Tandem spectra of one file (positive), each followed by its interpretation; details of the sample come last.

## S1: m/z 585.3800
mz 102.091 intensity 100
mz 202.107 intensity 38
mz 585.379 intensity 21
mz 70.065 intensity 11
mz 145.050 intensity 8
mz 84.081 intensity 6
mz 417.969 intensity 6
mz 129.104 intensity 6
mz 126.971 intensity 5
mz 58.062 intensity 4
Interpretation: Small ions: 145.050 C6H9O4+, 102.091 C5H12NO+, 84.081 C5H10N+, 70.065 C4H8N+. tR 140 s.

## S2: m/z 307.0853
mz 307.086 intensity 100 <precursor>
mz 204.044 intensity 43 <C6H10N3O3S+>
mz 124.087 intensity 34 <C6H10N3+ (piece *Nc1nc(C)cc(C)n1)>
mz 184.006 intensity 23 <C7H6NO3S+ (piece *S(=O)(=O)c1ccc(NC=O)cc1)>
mz 241.109 intensity 16 <C13H13N4O+>
mz 123.079 intensity 14 <C6H9N3+•>
mz 136.039 intensity 11 <C7H6NO2+>
mz 120.045 intensity 8 <C7H6NO+ (piece *c1ccc(NC=O)cc1)>
mz 148.051 intensity 7 <C7H6N3O+>
mz 93.034 intensity 7 <C6H5O+>
Interpretation: [M+H]+ of C13H14N4O3S, probably Cc1cc(C)nc(NS(=O)(=O)c2ccc(NC=O)cc2)n1. Estimated probability 0.73. tR 141 s.
Possible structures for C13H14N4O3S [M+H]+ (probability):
  0.73 Cc1cc(C)nc(NS(=O)(=O)c2ccc(NC=O)cc2)n1
  0.27 other

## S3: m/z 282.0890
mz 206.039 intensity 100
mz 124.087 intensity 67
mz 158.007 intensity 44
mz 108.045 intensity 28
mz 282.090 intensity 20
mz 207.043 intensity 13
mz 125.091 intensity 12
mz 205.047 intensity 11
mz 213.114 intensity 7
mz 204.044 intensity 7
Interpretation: Small ions: 124.087 C6H10N3+, 108.045 C6H6NO+. tR 142 s.

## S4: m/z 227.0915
mz 181.050 intensity 100 <C9H9O4+>
mz 155.071 intensity 88 <C8H11O3+ (piece *c1cc(OC)c(O)c(OC)c1)>
mz 140.047 intensity 48 <C7H8O3+•>
mz 209.081 intensity 34 <C11H13O4+>
mz 73.029 intensity 33 <C3H5O2+>
mz 227.091 intensity 19 <precursor>
mz 123.044 intensity 7 <C7H7O2+>
mz 86.096 intensity 7
mz 181.086 intensity 5 <C10H13O3+>
mz 101.060 intensity 5 <C5H9O2+>
Interpretation: [M+H]+ of C11H14O5, probably COc1cc(C(=O)CCO)cc(OC)c1O. Class: Organooxygen compounds. Estimated probability 0.73. tR 142 s.
Possible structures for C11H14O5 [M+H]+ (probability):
  0.73 COc1cc(C(=O)CCO)cc(OC)c1O
  0.27 other

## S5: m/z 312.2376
mz 89.060 intensity 100 <C4H9O2+>
mz 267.180 intensity 56 <C12H27O6+>
mz 133.086 intensity 37 <C6H13O3+>
mz 59.050 intensity 36 <C3H7O+>
mz 147.102 intensity 33 <C7H15O3+>
mz 103.076 intensity 30 <C5H11O2+>
mz 191.128 intensity 11
mz 165.112 intensity 5 <C7H17O4+>
mz 209.138 intensity 5 <C9H21O5+>
mz 70.065 intensity 4
Interpretation: Ion C14H34NO6+, likely [M+NH4]+ of C14H30O6; structure open. This scan alone may not settle the call. Estimated probability 0.74. tR 145 s.

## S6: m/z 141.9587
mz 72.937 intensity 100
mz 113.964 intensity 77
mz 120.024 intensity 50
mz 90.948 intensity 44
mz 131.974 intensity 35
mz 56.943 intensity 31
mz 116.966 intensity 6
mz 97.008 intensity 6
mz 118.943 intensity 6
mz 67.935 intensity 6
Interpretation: Likely inorganic or metal-containing ion. Estimated probability 0.80. tR 145 s.

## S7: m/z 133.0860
mz 89.060 intensity 100 <C4H9O2+>
mz 105.070 intensity 28
mz 92.901 intensity 17
mz 133.086 intensity 7 <precursor>
mz 72.937 intensity 6
mz 91.055 intensity 4
mz 79.054 intensity 4
mz 103.055 intensity 4
mz 123.024 intensity 4
mz 106.065 intensity 3
Interpretation: Tentatively Paraldehyde, CC1OC(C)OC(C)O1 or a related isomer (C6H12O3, [M+H]+). Estimated probability 0.51. tR 146 s.
Possible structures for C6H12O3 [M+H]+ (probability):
  0.16 Paraldehyde, CC1OC(C)OC(C)O1
  0.16 9-Crown-3, C1COCCOCCO1
  0.68 other

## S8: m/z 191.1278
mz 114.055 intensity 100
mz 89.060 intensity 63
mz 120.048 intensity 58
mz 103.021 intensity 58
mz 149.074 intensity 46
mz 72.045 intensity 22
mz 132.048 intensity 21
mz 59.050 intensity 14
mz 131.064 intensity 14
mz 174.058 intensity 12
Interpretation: Ion C9H19O4+, likely [M+H]+ of C9H18O4; structure open. Some main peaks are unassigned, so the spectrum may be mixed. tR 146 s.

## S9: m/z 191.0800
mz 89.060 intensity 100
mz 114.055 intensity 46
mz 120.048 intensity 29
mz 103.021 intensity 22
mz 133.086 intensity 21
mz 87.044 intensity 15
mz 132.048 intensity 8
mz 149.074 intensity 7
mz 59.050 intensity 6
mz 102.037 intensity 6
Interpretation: Small ions: 133.086 C6H13O3+, 114.055 C5H8NO2+, 89.060 C4H9O2+, 87.044 C4H7O2+, 59.050 C3H7O+. tR 148 s.

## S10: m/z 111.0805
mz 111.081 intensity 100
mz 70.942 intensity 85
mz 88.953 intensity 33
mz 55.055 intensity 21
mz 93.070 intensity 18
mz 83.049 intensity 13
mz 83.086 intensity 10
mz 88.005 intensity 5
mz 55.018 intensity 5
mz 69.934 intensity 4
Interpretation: The ion is C7H11O+. tR 148 s.

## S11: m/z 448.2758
mz 87.044 intensity 100 <C4H7O2+>
mz 89.060 intensity 24 <C4H9O2+>
mz 133.086 intensity 18 <C6H13O3+>
mz 113.060 intensity 16 <C6H9O2+>
mz 131.070 intensity 12 <C6H11O3+>
mz 70.066 intensity 5
mz 219.123 intensity 5 <C10H19O5+>
mz 73.029 intensity 5 <C3H5O2+>
mz 175.097 intensity 4
mz 395.228 intensity 3
Interpretation: Best ion formula, uncertain: C18H42NO11+. Estimated probability 0.66. tR 150 s.

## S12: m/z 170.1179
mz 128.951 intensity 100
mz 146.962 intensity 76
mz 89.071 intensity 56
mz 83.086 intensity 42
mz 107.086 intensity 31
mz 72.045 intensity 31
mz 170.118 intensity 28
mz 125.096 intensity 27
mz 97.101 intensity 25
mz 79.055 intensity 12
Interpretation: Best ion formula, uncertain: C9H16NO2+. tR 153 s.

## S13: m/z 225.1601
mz 225.160 intensity 100 <precursor>
mz 195.150 intensity 28 <C11H19N2O+>
mz 125.107 intensity 24 <C7H13N2+>
mz 165.055 intensity 7
mz 82.060 intensity 6
mz 70.066 intensity 5 <C4H8N+>
mz 96.996 intensity 5
mz 54.009 intensity 5
Interpretation: Ion C12H21N2O2+, likely [M+H]+ of C12H20N2O2; structure open. Estimated probability 0.81. tR 153 s.
Possible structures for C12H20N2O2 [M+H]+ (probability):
  0.07 1-(2,5-diethylimidazol-1-yl)-5-hydroxypentan-3-one, CCc1cnc(CC)n1CCC(=O)CCO
  0.03 CC(C)(C)OC(=O)N1C=CC2(CC1)CNC2 (in silico)
  0.90 other

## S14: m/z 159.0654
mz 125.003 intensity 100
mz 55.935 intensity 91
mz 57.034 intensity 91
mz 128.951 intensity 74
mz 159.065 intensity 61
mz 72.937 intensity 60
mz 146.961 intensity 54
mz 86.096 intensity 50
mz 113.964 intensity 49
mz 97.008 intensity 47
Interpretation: Small ions: 57.034 C3H5O+. tR 155 s.

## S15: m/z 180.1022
mz 180.102 intensity 100 <precursor>
mz 80.050 intensity 63 <C5H6N+>
mz 174.985 intensity 41
mz 101.060 intensity 37 <C5H9O2+>
mz 150.092 intensity 24 <C9H12NO+>
mz 55.055 intensity 21 <C4H7+>
mz 83.049 intensity 9 <C5H7O+>
mz 59.050 intensity 9 <C3H7O+>
mz 94.065 intensity 5 <C6H8N+>
mz 134.013 intensity 5
Interpretation: [M]+ of C10H14NO2; best candidate, uncertain: carboxybutylpyridinium, O=C(O)CCCC[n+]1ccccc1. Estimated probability 0.70. tR 156 s.
Possible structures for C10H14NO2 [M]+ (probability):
  0.70 carboxybutylpyridinium, O=C(O)CCCC[n+]1ccccc1
  0.30 other

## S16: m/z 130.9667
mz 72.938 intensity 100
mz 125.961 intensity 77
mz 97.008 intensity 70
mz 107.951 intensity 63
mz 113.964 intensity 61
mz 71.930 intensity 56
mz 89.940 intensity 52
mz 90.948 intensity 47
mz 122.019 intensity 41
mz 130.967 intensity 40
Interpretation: Reads as iron adduct ion (FeC2H5NO2+). Estimated probability 0.97. tR 156 s.

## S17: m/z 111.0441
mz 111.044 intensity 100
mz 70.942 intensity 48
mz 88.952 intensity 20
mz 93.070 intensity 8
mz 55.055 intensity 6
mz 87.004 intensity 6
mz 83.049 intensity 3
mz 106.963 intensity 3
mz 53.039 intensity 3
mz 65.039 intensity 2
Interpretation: Ion C6H7O2+, likely [M+H]+ of C6H6O2; structure open. tR 157 s.

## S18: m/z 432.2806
mz 89.060 intensity 100 <C4H9O2+ (piece *CCOCCO)>
mz 133.086 intensity 62 <C6H13O3+ (piece *CCOCCOCCO)>
mz 177.112 intensity 17 <C8H17O4+ (piece *CCOCCOCCOCCO)>
mz 415.254 intensity 10 <C18H39O10+>
mz 87.044 intensity 5 <C4H7O2+>
mz 221.139 intensity 3
mz 90.063 intensity 2
Interpretation: [M+NH4]+ of C18H38O10, probably Nonaethylene glycol, OCCOCCOCCOCCOCCOCCOCCOCCOCCO. Class: Organooxygen compounds. Estimated probability 0.88. tR 158 s.
Possible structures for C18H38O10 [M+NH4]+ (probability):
  0.88 Nonaethylene glycol, OCCOCCOCCOCCOCCOCCOCCOCCOCCO
  0.12 other

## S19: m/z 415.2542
mz 89.060 intensity 100 <C4H9O2+ (piece *CCOCCO)>
mz 133.086 intensity 49 <C6H13O3+ (piece *CCOCCOCCO)>
mz 202.107 intensity 27
mz 216.123 intensity 10
mz 177.112 intensity 9 <C8H17O4+ (piece *CCOCCOCCOCCO)>
mz 123.117 intensity 9 <C9H15+>
mz 145.050 intensity 5 <C6H9O4+>
mz 87.044 intensity 4 <C4H7O2+>
mz 81.070 intensity 4
mz 159.066 intensity 3
Interpretation: [M+H]+ of C18H38O10, probably Nonaethylene glycol, OCCOCCOCCOCCOCCOCCOCCOCCOCCO. Estimated probability 0.85. tR 158 s.
Possible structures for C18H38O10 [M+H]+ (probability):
  0.85 Nonaethylene glycol, OCCOCCOCCOCCOCCOCCOCCOCCOCCO
  0.15 other

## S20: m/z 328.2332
mz 89.060 intensity 100 <C4H9O2+>
mz 133.086 intensity 49 <C6H13O3+>
mz 59.050 intensity 22 <C3H7O+>
mz 103.076 intensity 17 <C5H11O2+>
mz 147.102 intensity 17 <C7H15O3+>
mz 311.205 intensity 16
mz 87.044 intensity 6 <C4H7O2+>
mz 191.128 intensity 6
mz 90.063 intensity 3
mz 177.113 intensity 3
Interpretation: [M+NH4]+ of C14H30O7; best candidate, uncertain: COCCOCCOCCOCCOCCOCCOC. Estimated probability 0.60. tR 159 s.
Possible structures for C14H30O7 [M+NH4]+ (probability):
  0.60 COCCOCCOCCOCCOCCOCCOC
  0.40 other

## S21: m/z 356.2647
mz 89.060 intensity 100 <C4H9O2+>
mz 86.097 intensity 88
mz 133.086 intensity 71 <C6H13O3+>
mz 311.205 intensity 49
mz 59.050 intensity 30 <C3H7O+>
mz 147.102 intensity 30 <C7H15O3+>
mz 103.075 intensity 26 <C5H11O2+>
mz 191.127 intensity 21 <C9H19O4+>
mz 177.113 intensity 11 <C8H17O4+>
mz 69.070 intensity 9 <C5H9+>
Interpretation: Best ion formula, uncertain: C16H38NO7+. Estimated probability 0.70. tR 159 s.

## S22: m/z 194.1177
mz 194.118 intensity 100 <precursor>
mz 135.044 intensity 58 <C8H7O2+>
mz 58.066 intensity 20 <C3H8N+>
mz 107.049 intensity 3 <C7H7O+>
mz 102.091 intensity 3 <C5H12NO+>
mz 94.029 intensity 3 <C5H4NO+>
mz 145.050 intensity 1
mz 58.961 intensity 1
Interpretation: [M]+ of C11H16NO2; best candidate, uncertain: (4-carboxyphenyl)methyl-trimethylazanium, C[N+](C)(C)Cc1ccc(C(=O)O)cc1. Estimated probability 0.56. tR 160 s.
Possible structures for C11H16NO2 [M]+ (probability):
  0.56 (4-carboxyphenyl)methyl-trimethylazanium, C[N+](C)(C)Cc1ccc(C(=O)O)cc1
  0.06 (3-carboxyphenyl)methyl-trimethylazanium, C[N+](C)(C)Cc1cccc(C(=O)O)c1
  0.38 other

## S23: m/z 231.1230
mz 83.086 intensity 100 <C6H11+>
mz 175.097 intensity 68 <C8H15O4+>
mz 111.081 intensity 47 <C7H11O+>
mz 231.124 intensity 39 <precursor>
mz 157.086 intensity 28 <C8H13O3+>
mz 213.043 intensity 21
mz 57.034 intensity 18 <C3H5O+>
mz 84.960 intensity 16
mz 192.911 intensity 16
mz 55.055 intensity 15 <C4H7+>
Interpretation: Ion C11H19O5+, likely [M+H]+ of C11H18O5; structure open. Estimated probability 0.83. tR 161 s.
Possible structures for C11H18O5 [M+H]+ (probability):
  0.29 8-(oxiran-2-ylmethoxy)-8-oxooctanoic acid, O=C(O)CCCCCCC(=O)OCC1CO1
  0.71 other

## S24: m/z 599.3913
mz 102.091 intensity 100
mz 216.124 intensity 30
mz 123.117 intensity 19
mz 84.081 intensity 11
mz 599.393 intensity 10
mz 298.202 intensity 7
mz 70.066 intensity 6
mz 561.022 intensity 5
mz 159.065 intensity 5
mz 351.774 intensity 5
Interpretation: Formula candidates: C31H55N2O9+, score 0.52. Under C31H55N2O9+: fragment formulas: 298.202 C16H28NO4+, 216.124 C10H18NO4+, 159.065 C7H11O4+, 123.117 C9H15+, 102.091 C5H12NO+, 84.081 C5H10N+, 70.066 C4H8N+. tR 162 s.

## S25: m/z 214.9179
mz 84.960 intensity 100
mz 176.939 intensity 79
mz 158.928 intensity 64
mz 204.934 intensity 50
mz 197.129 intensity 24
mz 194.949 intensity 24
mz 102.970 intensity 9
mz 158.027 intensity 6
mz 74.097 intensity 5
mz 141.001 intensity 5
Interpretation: Likely inorganic or metal-containing ion. Estimated probability 0.80. tR 163 s.

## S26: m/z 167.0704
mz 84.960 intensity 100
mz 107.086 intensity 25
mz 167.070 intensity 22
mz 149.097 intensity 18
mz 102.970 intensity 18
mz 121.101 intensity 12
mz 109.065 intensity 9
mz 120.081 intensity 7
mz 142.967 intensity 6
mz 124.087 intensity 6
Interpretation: Ion C9H11O3+, likely [M+H]+ of C9H10O3; structure open. Some main peaks are unassigned, so the spectrum may be mixed. tR 164 s.

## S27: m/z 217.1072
mz 155.071 intensity 100 <C8H11O3+>
mz 217.107 intensity 64 <precursor>
mz 199.064 intensity 63
mz 111.044 intensity 40 <C6H7O2+>
mz 173.081 intensity 39 <C8H13O4+>
mz 83.049 intensity 19 <C5H7O+>
mz 56.965 intensity 13
mz 129.055 intensity 12 <C6H9O3+>
mz 101.060 intensity 12 <C5H9O2+>
mz 83.086 intensity 11 <C6H11+>
Interpretation: Ion C10H17O5+, likely [M+H]+ of C10H16O5; structure open. Estimated probability 0.76. tR 165 s.
Possible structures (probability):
  0.21 Lactone G (AA-DEG), O=C1CCCCC(=O)OCCOCCO1 as [M+H]+
  0.06 bis(2-hydroxyethyl) hexanedioate, O=C(CCCCC(=O)OCCO)OCCO as [M+H-H2O]+
  0.73 other

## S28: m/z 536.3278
mz 87.044 intensity 100 <C4H7O2+>
mz 89.060 intensity 37 <C4H9O2+>
mz 113.060 intensity 20 <C6H9O2+>
mz 133.086 intensity 10 <C6H13O3+>
mz 70.066 intensity 9
mz 73.029 intensity 8 <C3H5O2+>
mz 177.112 intensity 7 <C8H17O4+>
mz 131.071 intensity 6 <C6H11O3+>
mz 422.238 intensity 5 <C19H36NO9+>
mz 113.007 intensity 4
Interpretation: Ion C22H50NO13+, likely [M+NH4]+ of C22H46O13; structure open. Estimated probability 0.82. tR 166 s.

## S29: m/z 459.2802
mz 89.060 intensity 100 <C4H9O2+ (piece *CCOCCO)>
mz 133.086 intensity 49 <C6H13O3+ (piece *CCOCCOCCO)>
mz 246.133 intensity 17
mz 177.112 intensity 13 <C8H17O4+ (piece *CCOCCOCCOCCO)>
mz 87.044 intensity 8 <C4H7O2+>
mz 123.118 intensity 3
mz 364.116 intensity 3
mz 340.921 intensity 2
mz 357.347 intensity 2
mz 252.196 intensity 2
Interpretation: [M+H]+ of C20H42O11, probably decaethylene glycol, OCCOCCOCCOCCOCCOCCOCCOCCOCCOCCO. Class: Organooxygen compounds. Estimated probability 0.90. tR 166 s.
Possible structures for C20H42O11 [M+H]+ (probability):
  0.90 decaethylene glycol, OCCOCCOCCOCCOCCOCCOCCOCCOCCOCCO
  0.10 other

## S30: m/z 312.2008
mz 87.044 intensity 100 <C4H7O2+>
mz 89.060 intensity 40 <C4H9O2+>
mz 101.060 intensity 36 <C5H9O2+>
mz 73.065 intensity 23 <C4H9O+>
mz 117.091 intensity 22 <C6H13O2+>
mz 120.081 intensity 18
mz 133.086 intensity 16 <C6H13O3+>
mz 298.142 intensity 16
mz 103.075 intensity 13 <C5H11O2+>
mz 70.066 intensity 7
Interpretation: Best ion formula, uncertain: C13H30NO7+. Estimated probability 0.66. tR 167 s.
Possible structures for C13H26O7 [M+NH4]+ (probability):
  0.07 COCCOCCOCCOCCOCCC(=O)OC
  0.07 COCCOCCOCCOCCOCCOC(C)=O
  0.86 other

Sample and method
Sample origin: Homo sapiens
Mass spectrometer: Q Exactive
Study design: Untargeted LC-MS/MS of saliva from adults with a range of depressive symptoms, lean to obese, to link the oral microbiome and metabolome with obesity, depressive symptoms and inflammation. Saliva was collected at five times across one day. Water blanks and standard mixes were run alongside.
Material: saliva
Extract: 80% methanol
Time: 10:00 h
Study: SEED - Saliva Dataset
